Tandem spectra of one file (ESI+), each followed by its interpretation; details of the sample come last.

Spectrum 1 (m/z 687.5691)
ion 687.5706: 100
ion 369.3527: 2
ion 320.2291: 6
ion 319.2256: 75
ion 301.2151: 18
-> C45H76NaO3+; most likely C45H76O3 as [M+Na]+. No structure assigned. Class: Steroids and steroid derivatives. It comes off at 25.5 min.
Peaks:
- 301.2151: C18H30NaO2+
- 319.2256: C18H32NaO3+
- 687.5706: C45H76NaO3+ precursor

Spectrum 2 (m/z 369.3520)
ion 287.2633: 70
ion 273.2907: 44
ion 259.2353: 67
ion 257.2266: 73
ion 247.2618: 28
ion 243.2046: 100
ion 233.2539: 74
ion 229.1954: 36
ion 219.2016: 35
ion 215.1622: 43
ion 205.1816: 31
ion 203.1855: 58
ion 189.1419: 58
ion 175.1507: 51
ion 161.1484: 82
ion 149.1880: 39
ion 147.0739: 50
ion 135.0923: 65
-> The ion is C27H45+. A better scan would help confirm this. Much of the strong signal is not assigned to this ion. It comes off at 25.6 min.

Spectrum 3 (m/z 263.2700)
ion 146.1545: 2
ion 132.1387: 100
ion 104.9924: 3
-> Ion formula probably C14H35N2O2+. It comes off at 25.8 min.
Peaks:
- 132.1387: C7H18NO+

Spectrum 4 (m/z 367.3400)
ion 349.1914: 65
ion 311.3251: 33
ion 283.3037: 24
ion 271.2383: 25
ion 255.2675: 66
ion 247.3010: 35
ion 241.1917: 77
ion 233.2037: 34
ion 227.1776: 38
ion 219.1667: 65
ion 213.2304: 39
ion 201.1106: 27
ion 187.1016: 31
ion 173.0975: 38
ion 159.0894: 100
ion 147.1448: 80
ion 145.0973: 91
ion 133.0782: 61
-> Low-mass fragments fit 145.0973 C6H13N2O2+. Formula: undetermined. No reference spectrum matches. It comes off at 25.6 min.

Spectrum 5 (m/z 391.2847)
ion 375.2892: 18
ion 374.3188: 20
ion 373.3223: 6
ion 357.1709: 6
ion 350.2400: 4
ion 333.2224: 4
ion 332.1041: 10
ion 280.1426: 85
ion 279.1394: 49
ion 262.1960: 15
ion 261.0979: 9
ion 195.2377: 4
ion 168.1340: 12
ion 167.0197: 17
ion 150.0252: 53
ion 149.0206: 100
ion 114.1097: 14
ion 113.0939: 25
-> Ion formula probably C24H39O4+. Much of the strong signal is not assigned to this ion. It comes off at 26.1 min.

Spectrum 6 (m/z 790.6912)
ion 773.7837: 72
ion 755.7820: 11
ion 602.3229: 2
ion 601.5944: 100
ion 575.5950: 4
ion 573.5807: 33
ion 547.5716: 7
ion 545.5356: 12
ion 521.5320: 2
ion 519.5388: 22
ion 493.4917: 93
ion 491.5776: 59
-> The ion is C49H92NO6+. A better scan would help confirm this. It comes off at 26.1 min.

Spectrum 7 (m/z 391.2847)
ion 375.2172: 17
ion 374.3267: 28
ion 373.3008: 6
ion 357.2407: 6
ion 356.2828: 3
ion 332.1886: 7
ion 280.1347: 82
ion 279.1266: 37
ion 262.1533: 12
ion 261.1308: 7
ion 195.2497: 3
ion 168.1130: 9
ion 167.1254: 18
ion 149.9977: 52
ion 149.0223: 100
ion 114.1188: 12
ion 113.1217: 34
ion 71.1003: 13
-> Ion formula probably C24H39O4+. Much of the strong signal is not assigned to this ion. It comes off at 25.8 min.

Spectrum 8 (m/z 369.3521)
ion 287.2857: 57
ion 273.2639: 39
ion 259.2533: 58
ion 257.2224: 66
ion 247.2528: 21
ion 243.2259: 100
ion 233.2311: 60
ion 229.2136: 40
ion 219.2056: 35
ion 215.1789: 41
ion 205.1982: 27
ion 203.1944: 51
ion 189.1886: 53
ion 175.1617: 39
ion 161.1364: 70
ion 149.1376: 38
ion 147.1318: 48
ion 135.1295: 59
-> Ion formula probably C27H45+. A better scan would help confirm this. Much of the strong signal is not assigned to this ion. It comes off at 25.9 min.

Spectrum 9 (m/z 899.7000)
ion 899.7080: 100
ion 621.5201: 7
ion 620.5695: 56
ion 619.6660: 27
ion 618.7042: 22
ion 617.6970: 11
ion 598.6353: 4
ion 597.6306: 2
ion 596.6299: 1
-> Ion formula probably C57H94NaO6+. The selected precursor is its M+2 isotope peak. It comes off at 26.1 min.

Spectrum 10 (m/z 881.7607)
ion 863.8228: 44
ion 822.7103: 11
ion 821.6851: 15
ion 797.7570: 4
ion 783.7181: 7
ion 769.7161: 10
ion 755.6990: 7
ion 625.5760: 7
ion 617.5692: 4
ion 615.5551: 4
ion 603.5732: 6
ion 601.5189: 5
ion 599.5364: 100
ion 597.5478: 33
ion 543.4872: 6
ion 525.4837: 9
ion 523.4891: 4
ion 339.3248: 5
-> Ion formula probably C57H101O6+. It comes off at 25.5 min.

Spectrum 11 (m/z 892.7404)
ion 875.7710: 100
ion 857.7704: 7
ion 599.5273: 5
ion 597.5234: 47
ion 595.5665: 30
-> Ion formula probably C57H98NO6+. Much of the strong signal is not assigned to this ion. It comes off at 26.0 min.

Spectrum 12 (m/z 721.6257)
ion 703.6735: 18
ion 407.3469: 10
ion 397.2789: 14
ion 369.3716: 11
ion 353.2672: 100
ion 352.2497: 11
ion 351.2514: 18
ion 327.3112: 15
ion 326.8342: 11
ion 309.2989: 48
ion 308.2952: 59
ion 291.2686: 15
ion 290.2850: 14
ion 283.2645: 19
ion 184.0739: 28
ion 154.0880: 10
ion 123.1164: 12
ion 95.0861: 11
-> Low-mass fragments fit 123.1164 C9H15+, 95.0861 C7H11+. Formula: undetermined. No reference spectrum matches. It comes off at 25.7 min.

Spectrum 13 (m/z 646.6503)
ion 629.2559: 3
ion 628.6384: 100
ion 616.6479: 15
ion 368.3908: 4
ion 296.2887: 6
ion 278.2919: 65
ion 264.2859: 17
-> C43H84NO2+; most likely C43H85NO3 as [M+H-H2O]+. No structure assigned. A better scan would help confirm this. It comes off at 25.5 min.
Peaks:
- 628.6384: C43H82NO+

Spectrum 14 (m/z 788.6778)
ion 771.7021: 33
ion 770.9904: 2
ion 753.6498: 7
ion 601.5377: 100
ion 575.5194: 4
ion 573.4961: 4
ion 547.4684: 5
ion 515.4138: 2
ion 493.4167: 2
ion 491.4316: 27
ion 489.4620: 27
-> Ion formula probably C49H90NO6+. It comes off at 25.8 min.

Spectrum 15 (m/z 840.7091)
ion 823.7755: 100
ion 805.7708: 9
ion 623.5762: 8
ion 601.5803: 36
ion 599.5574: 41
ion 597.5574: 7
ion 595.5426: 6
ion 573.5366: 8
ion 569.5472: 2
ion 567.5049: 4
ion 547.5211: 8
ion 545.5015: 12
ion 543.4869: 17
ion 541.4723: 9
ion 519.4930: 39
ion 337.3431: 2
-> Ion formula probably C53H94NO6+. It comes off at 26.0 min.

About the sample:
Sample origin: Homo sapiens
Instrument: LTQ Velos ETD
Study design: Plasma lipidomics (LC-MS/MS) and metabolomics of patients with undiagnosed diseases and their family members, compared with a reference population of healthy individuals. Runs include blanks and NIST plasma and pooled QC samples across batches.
Method: LC-MS/MS lipidomics, positive mode
Material: blood plasma
Study: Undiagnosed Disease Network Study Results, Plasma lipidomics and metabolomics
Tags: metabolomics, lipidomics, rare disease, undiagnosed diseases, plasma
